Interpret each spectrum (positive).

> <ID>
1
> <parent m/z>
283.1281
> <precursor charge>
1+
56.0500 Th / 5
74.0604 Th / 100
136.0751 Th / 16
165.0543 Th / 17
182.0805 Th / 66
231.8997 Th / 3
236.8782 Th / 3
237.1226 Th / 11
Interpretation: Likely Thr-Tyr, CC(O)C(N)C(=O)NC(Cc1ccc(O)cc1)C(=O)O or a close isomer (C13H18N2O5, [M+H]+). Likely class: Carboxylic acids and derivatives. Estimated probability 0.75. Observed at 155 s.
Ranked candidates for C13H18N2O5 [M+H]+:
Thr-Tyr, CC(O)C(N)C(=O)NC(Cc1ccc(O)cc1)C(=O)O, p=75%
something else, p=25%
Peaks:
56.0500: C3H6N+
74.0604: C3H8NO+
136.0751: C8H10NO+
165.0543: C9H9O3+
182.0805: C9H12NO3+
237.1226: C12H17N2O3+ loss of CH2O2

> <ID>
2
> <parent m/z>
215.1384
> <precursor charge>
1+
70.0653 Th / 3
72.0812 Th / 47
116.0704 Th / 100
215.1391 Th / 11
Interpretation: Likely Valylproline, CC(C)C(N)C(=O)N1CCCC1C(=O)O or a close isomer (C10H18N2O3, [M+H]+). Likely class: Carboxylic acids and derivatives. Estimated probability 0.77. Observed at 151 s.
Ranked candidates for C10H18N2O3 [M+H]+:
Valylproline, CC(C)C(N)C(=O)N1CCCC1C(=O)O, p=77%
something else, p=23%
Peaks:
72.0812: C4H10N+
116.0704: C5H10NO2+ loss of C5H9NO
215.1391: precursor

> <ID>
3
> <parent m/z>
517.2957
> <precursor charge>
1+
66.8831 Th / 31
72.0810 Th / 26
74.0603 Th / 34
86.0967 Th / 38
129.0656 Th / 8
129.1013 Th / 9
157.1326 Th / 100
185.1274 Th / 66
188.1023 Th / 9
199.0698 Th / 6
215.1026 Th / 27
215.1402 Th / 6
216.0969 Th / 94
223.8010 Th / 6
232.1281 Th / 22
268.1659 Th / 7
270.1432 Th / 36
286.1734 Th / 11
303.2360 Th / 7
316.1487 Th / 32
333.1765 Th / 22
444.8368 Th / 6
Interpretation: Tentative composition C22H41N6O8+. Estimated probability 0.58. Observed at 553 s.
Peaks:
72.0810: C4H10N+
74.0603: C3H8NO+
86.0967: C5H12N+
129.0656: C5H9N2O2+
129.1013: C6H13N2O+
157.1326: C8H17N2O+
185.1274: C9H17N2O2+
188.1023: C7H14N3O3+
215.1026: C9H15N2O4+
216.0969: C8H14N3O4+
232.1281: C9H18N3O4+
268.1659: C13H22N3O3+
286.1734: C11H22N6O3+•
333.1765: C13H25N4O6+

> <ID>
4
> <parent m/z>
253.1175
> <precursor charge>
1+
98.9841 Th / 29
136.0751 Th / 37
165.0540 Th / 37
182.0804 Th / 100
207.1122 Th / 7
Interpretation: Tentatively CC(N)C(=O)NC(Cc1ccc(O)cc1)C(=O)O or a related isomer (C12H16N2O4, [M+H]+). Likely class: Carboxylic acids and derivatives. Estimated probability 0.66. Observed at 151 s.
Ranked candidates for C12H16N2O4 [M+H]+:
CC(N)C(=O)NC(Cc1ccc(O)cc1)C(=O)O, p=66%
H-Beta-Ala-Tyr-OH, NCCC(=O)NC(Cc1ccc(O)cc1)C(=O)O, p=4%
something else, p=30%
Peaks:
136.0751: C8H10NO+
165.0540: C9H9O3+ loss of C3H8N2O
182.0804: C9H12NO3+ loss of C3H5NO
207.1122: C11H15N2O2+ loss of CH2O2

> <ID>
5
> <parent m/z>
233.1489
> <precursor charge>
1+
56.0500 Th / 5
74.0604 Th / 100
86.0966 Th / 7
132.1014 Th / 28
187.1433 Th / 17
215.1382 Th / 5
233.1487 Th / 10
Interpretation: C10H21N2O4+; most likely C10H20N2O4 as [M+H]+. No structure assigned. Likely class: Carboxylic acids and derivatives. Estimated probability 0.99. Observed at 226 s.
Ranked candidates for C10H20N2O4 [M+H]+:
Threonylleucine, CC(C)CC(NC(=O)C(N)C(C)O)C(=O)O, p=30%
Thr-Ile, CCC(C)C(NC(=O)C(N)C(C)O)C(=O)O, p=10%
something else, p=60%
Peaks:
56.0500: C3H6N+
74.0604: C3H8NO+
86.0966: C5H12N+
132.1014: C6H14NO2+
187.1433: C9H19N2O2+ loss of CH2O2
215.1382: C10H19N2O3+ loss of H2O
233.1487: precursor

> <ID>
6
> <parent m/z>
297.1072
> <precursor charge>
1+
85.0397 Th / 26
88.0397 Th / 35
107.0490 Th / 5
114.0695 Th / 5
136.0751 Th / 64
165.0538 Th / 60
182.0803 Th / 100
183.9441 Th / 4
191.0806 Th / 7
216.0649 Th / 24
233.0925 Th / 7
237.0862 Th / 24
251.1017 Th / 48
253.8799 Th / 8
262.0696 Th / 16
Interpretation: Likely Aspartyltyrosine, NC(CC(=O)O)C(=O)NC(Cc1ccc(O)cc1)C(=O)O or a close isomer (C13H16N2O6, [M+H]+). Estimated probability 0.74. Observed at 162 s.
Ranked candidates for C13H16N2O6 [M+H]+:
Aspartyltyrosine, NC(CC(=O)O)C(=O)NC(Cc1ccc(O)cc1)C(=O)O, p=74%
something else, p=26%
Peaks:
85.0397: C3H5N2O+
88.0397: C3H6NO2+
107.0490: C7H7O+
136.0751: C8H10NO+
165.0538: C9H9O3+
182.0803: C9H12NO3+
191.0806: C10H11N2O2+
216.0649: C12H10NO3+ loss of CH7NO3
233.0925: C12H13N2O3+ loss of CH2O2 + H2O
237.0862: C11H13N2O4+ loss of C2H4O2
251.1017: C12H15N2O4+ loss of CH2O2
262.0696: C13H12NO5+ loss of H2O + NH3

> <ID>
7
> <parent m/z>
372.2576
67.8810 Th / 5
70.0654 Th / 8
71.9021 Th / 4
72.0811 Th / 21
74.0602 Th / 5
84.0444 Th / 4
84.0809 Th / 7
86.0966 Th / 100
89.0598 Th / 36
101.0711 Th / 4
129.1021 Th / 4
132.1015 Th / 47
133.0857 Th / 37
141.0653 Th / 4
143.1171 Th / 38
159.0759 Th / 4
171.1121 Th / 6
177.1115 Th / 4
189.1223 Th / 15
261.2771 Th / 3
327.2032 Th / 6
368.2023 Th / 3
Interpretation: Composition C16H38NO8+; not identified further. A better scan would help confirm this. Estimated probability 0.96. Observed at 541 s.
Peaks:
89.0598: C4H9O2+
133.0857: C6H13O3+
177.1115: C8H17O4+

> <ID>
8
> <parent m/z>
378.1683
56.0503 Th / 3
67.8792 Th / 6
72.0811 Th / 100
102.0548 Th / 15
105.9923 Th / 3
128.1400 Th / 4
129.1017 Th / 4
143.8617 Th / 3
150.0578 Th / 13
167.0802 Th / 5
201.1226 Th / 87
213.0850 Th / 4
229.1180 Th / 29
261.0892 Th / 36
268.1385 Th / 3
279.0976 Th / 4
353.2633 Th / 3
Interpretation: Tentatively Val-Glu-Met, CSCCC(NC(=O)C(CCC(=O)O)NC(=O)C(N)C(C)C)C(=O)O or a related isomer (C15H27N3O6S, [M+H]+). Estimated probability 0.67. Observed at 529 s.
Ranked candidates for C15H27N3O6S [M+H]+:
Val-Glu-Met, CSCCC(NC(=O)C(CCC(=O)O)NC(=O)C(N)C(C)C)C(=O)O, p=67%
something else, p=33%
Peaks:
72.0811: C4H10N+
102.0548: C4H8NO2+
150.0578: C5H12NO2S+
201.1226: C9H17N2O3+
229.1180: C10H17N2O4+
261.0892: C10H17N2O4S+

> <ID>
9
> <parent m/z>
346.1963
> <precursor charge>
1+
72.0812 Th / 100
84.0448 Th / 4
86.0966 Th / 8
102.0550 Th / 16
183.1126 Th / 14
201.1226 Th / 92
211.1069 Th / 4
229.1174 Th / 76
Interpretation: C15H28N3O6+; most likely C15H27N3O6 as [M+H]+. No structure assigned. Estimated probability 1.00. Observed at 529 s.
Ranked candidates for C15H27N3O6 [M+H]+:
Val-Glu-Val, CC(C)C(N)C(=O)NC(CCC(=O)O)C(=O)NC(C(=O)O)C(C)C, p=28%
Glu-Val-Val, CC(C)C(NC(=O)C(NC(=O)C(N)CCC(=O)O)C(C)C)C(=O)O, p=10%
something else, p=62%
Peaks:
72.0812: C4H10N+
86.0966: C5H12N+
102.0550: C4H8NO2+
183.1126: C9H15N2O2+
201.1226: C9H17N2O3+
211.1069: C10H15N2O3+
229.1174: C10H17N2O4+

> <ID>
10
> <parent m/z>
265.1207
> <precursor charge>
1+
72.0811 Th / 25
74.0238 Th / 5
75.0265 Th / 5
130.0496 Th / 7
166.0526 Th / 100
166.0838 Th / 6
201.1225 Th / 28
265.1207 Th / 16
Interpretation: Tentatively CC(C)C(N)C(=O)NC(CC[S+](C)[O-])C(=O)O or a related isomer (C10H20N2O4S, [M+H]+). Estimated probability 0.52. Observed at 195 s.
Ranked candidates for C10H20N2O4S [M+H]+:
CC(C)C(N)C(=O)NC(CC[S+](C)[O-])C(=O)O, p=52%
something else, p=48%
Peaks:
72.0811: C4H10N+
74.0238: C2H4NO2+
75.0265: C3H7S+
130.0496: C5H8NO3+
166.0526: C5H12NO3S+ loss of C5H9NO
201.1225: C9H17N2O3+ loss of CH4OS
265.1207: precursor

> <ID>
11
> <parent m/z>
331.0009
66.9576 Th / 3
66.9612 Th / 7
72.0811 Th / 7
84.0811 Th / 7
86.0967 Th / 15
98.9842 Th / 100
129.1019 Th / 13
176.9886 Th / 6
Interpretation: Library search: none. No formula scored well. Small ions: 129.1019 C6H13N2O+, 86.0967 C5H12N+, 84.0811 C5H10N+, 72.0811 C4H10N+. Observed at 541 s.

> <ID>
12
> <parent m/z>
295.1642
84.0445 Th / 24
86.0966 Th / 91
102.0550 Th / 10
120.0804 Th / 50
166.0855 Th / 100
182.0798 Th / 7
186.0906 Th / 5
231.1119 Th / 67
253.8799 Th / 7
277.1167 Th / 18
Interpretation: Tentatively Ile-Tyr, CCC(C)C(N)C(=O)NC(Cc1ccc(O)cc1)C(=O)O or a related isomer (C15H22N2O4, [M+H]+). A better scan would help confirm this. Estimated probability 0.59. Observed at 500 s.
Ranked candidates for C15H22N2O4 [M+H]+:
H-Leu-Tyr-OH, CC(C)CC(N)C(=O)NC(Cc1ccc(O)cc1)C(=O)O, p=30%
Ile-Tyr, CCC(C)C(N)C(=O)NC(Cc1ccc(O)cc1)C(=O)O, p=8%
something else, p=62%
Peaks:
84.0445: C4H6NO+
86.0966: C5H12N+
102.0550: C4H8NO2+
120.0804: C8H10N+
166.0855: C9H12NO2+
186.0906: C12H12NO+
231.1119: C13H15N2O2+ loss of C2H8O2

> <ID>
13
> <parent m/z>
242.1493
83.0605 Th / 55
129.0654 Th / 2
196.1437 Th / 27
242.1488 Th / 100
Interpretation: C11H20N3O3+; most likely C11H19N3O3 as [M+H]+. No structure assigned. Estimated probability 0.82. Observed at 211 s.
Ranked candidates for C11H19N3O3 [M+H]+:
CC(C)CC(NC(=O)C1CCC(N)=N1)C(=O)O (in silico), p=10%
CCC(C)C(NC(=O)C1CCC(N)=N1)C(=O)O (in silico), p=9%
something else, p=81%
Peaks:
83.0605: C4H7N2+
196.1437: C10H18N3O+ loss of CH2O2
242.1488: precursor

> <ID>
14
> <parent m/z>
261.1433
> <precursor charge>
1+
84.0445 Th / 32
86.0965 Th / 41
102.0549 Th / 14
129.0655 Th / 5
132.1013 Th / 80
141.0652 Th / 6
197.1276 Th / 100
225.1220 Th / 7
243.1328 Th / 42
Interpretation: Tentatively Glu-Leu, CC(C)CC(NC(=O)C(N)CCC(=O)O)C(=O)O or a related isomer (C11H20N2O5, [M+H]+). Likely class: Carboxylic acids and derivatives. Estimated probability 0.52. Observed at 254 s.
Ranked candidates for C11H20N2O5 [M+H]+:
Glu-Leu, CC(C)CC(NC(=O)C(N)CCC(=O)O)C(=O)O, p=46%
glutamylisoleucine, CCC(C)C(NC(=O)C(N)CCC(=O)O)C(=O)O, p=4%
something else, p=50%
Peaks:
84.0445: C4H6NO+
86.0965: C5H12N+
102.0549: C4H8NO2+
129.0655: C5H9N2O2+
132.1013: C6H14NO2+
141.0652: C6H9N2O2+
197.1276: C10H17N2O2+ loss of CH2O2 + H2O
225.1220: C11H17N2O3+ loss of 2 H2O
243.1328: C11H19N2O4+ loss of H2O

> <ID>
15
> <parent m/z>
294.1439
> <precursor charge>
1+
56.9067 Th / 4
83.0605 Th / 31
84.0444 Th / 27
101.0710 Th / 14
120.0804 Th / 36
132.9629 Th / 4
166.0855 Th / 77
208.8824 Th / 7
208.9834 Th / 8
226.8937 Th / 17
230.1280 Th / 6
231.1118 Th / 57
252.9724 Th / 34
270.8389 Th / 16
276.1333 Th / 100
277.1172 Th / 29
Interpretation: Tentatively Gln-Phe, NC(=O)CCC(N)C(=O)NC(Cc1ccccc1)C(=O)O or a related isomer (C14H19N3O4, [M+H]+). Estimated probability 0.66. Observed at 397 s.
Ranked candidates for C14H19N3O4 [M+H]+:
Gln-Phe, NC(=O)CCC(N)C(=O)NC(Cc1ccccc1)C(=O)O, p=66%
something else, p=34%
Peaks:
83.0605: C4H7N2+
84.0444: C4H6NO+
101.0710: C4H9N2O+
120.0804: C8H10N+
166.0855: C9H12NO2+
230.1280: C13H16N3O+ loss of CH2O2 + H2O
231.1118: C13H15N2O2+ loss of CH5NO2
276.1333: C14H18N3O3+ loss of H2O
277.1172: C14H17N2O4+ loss of NH3

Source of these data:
Organism or sample type: Pseudoalteromonas denitrificans
Instrument: Q Exactive Plus
Preparation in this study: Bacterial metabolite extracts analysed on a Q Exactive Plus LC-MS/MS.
Material: bacterial metabolite extract
Setting: Wadden Sea isolate
Study: microbeMASST submission MPI Bremen
